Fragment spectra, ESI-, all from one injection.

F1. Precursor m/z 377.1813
m/z:59.0139, int:999, id:C2H3O2-; m/z:295.2322, int:278; m/z:57.0345, int:267, id:C3H5O-; m/z:178.7840, int:234; m/z:83.0422, int:231; m/z:122.1440, int:212; m/z:154.8952, int:202
Result: Best ion formula, uncertain: C17H29O9-. This scan alone may not settle the call. Estimated probability 0.87. The spectrum may be mixed. It comes off at 125 s. CE 30.

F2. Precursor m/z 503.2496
m/z:59.0139, int:999, id:C2H3O2-; m/z:278.2215, int:594; m/z:87.0090, int:574, id:C3H3O3-; m/z:183.7952, int:365; m/z:216.7578, int:351
Result: Best ion formula, uncertain: C24H39O11-. Another ion of the same compound would help confirm this. Estimated probability 0.57. The spectrum may be mixed. It comes off at 123 s. CE 30.

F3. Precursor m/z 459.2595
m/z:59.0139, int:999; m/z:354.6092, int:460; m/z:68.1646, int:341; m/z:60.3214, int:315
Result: Best ion formula, uncertain: C23H39O9-. Another ion of the same compound would help confirm this. The spectrum may be mixed. It comes off at 123 s. CE 30.

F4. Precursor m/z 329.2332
m/z:59.0138, int:999, id:C2H3O2-; m/z:60.0172, int:91; m/z:143.0717, int:60, id:C7H11O3- (C11H22O2 lost); m/z:87.0085, int:59, id:C3H3O3-; m/z:311.2242, int:58
Result: Best ion formula, uncertain: C18H33O5-. Estimated probability 0.57. The spectrum may be mixed. It comes off at 125 s. CE 30.

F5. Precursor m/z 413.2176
m/z:59.0138, int:999, id:C2H3O2-; m/z:159.9953, int:277; m/z:150.4321, int:263; m/z:73.9430, int:245
Result: Best ion formula, uncertain: C21H33O8-. Estimated probability 0.54. The spectrum may be mixed. It comes off at 123 s. CE 30.

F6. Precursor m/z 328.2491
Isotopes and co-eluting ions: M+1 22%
m/z:59.0138, int:999, id:C2H3O2-; m/z:60.0172, int:91; m/z:143.0718, int:87, id:C7H11O3- (C11H23NO lost); m/z:87.0087, int:70, id:C3H3O3-; m/z:72.0290, int:52
Result: Composition C18H34NO4-; not identified further. This scan alone may not settle the call. Estimated probability 0.97. It comes off at 123 s. CE 30.

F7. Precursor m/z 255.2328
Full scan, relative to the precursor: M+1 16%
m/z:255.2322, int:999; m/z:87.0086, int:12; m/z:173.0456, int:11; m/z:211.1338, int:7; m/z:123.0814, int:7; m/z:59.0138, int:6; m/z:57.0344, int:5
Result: Likely formula C16H32O2 ([M-H]-, ion C16H31O2-). It comes off at 125 s. CE 30.

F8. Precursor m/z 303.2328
m/z:59.0137, int:999, id:C2H3O2-; m/z:303.2340, int:501, id:C20H31O2- (precursor); m/z:87.0088, int:356; m/z:163.0341, int:307; m/z:57.9165, int:183; m/z:113.0607, int:182, id:C6H9O2- (C14H22 lost)
Result: Best ion formula, uncertain: C20H31O2-. This scan alone may not settle the call. Estimated probability 0.88. The spectrum may be mixed. It comes off at 123 s. CE 30.

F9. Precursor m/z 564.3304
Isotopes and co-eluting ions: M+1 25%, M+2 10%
m/z:265.2175, int:999, id:C17H29O2-; m/z:490.2942, int:445, id:C24H45NO7P- (C3H6O2 lost); m/z:61.9882, int:183; m/z:224.0708, int:180, id:C14H10NO2-; m/z:314.2791, int:124; m/z:66.0837, int:115; m/z:122.0546, int:112; m/z:322.9259, int:102; m/z:552.9830, int:101
Result: Composition C27H51NO9P-; not identified further. This scan alone may not settle the call. Estimated probability 0.97. It comes off at 123 s. CE 30.

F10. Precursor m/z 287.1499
m/z:59.0138, int:999, id:C2H3O2-; m/z:87.0087, int:141, id:C3H3O3-; m/z:196.1397, int:103; m/z:197.0824, int:101, id:C10H13O4- (C4H10O2 lost); m/z:231.2417, int:86; m/z:51.0568, int:84; m/z:112.0192, int:84; m/z:265.8616, int:80
Result: Likely formula C14H24O6 ([M-H]-, ion C14H23O6-). Estimated probability 0.76. The spectrum may be mixed. It comes off at 123 s. CE 30.

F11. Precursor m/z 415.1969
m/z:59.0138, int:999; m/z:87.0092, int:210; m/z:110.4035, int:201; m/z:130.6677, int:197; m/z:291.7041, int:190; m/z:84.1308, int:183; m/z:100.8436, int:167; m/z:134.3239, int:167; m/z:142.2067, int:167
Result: Best ion formula, uncertain: C20H31O9-. Some main peaks are unassigned, so the spectrum may be mixed. The spectrum may be mixed. It comes off at 124 s. CE 30.

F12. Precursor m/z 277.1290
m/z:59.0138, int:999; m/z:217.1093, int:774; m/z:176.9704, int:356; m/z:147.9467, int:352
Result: Best ion formula, uncertain: C12H21O7-. The spectrum may be mixed. It comes off at 125 s. CE 30.

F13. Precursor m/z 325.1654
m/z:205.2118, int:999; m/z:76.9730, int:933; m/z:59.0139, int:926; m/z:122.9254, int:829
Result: Composition C17H25O6-; not identified further. Another ion of the same compound would help confirm this. The spectrum may be mixed. It comes off at 125 s. CE 30.

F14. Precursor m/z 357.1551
m/z:59.0138, int:999, id:C2H3O2-; m/z:313.2163, int:486; m/z:87.0088, int:465, id:C3H3O3-; m/z:73.0294, int:316, id:C3H5O2-; m/z:128.0637, int:291, id:C10H8-•; m/z:125.0598, int:281, id:C7H9O2-; m/z:62.9192, int:269; m/z:60.0613, int:251
Result: Best ion formula, uncertain: C17H25O8-. This scan alone may not settle the call. Estimated probability 0.88. The spectrum may be mixed. It comes off at 124 s. CE 30.

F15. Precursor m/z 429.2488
m/z:59.0139, int:999, id:C2H3O2-; m/z:97.7934, int:207; m/z:129.5563, int:193; m/z:183.9870, int:187; m/z:64.1743, int:183; m/z:61.7896, int:176
Result: Best ion formula, uncertain: C22H37O8-. This scan alone may not settle the call. Estimated probability 0.86. The spectrum may be mixed. It comes off at 125 s. CE 30.

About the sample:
Source: Caenorhabditis elegans
Mass spectrometer: Thermo Orbitrap ID-X Tribrid
Sample: material: whole worms (day 1 adults); time: day 1 adult; method: negative mode lipidomics, C18; medium: NGM plates with OP50, 51 mM NaCl; genotype: wild type; sample source: C.Elegans tissue
Study: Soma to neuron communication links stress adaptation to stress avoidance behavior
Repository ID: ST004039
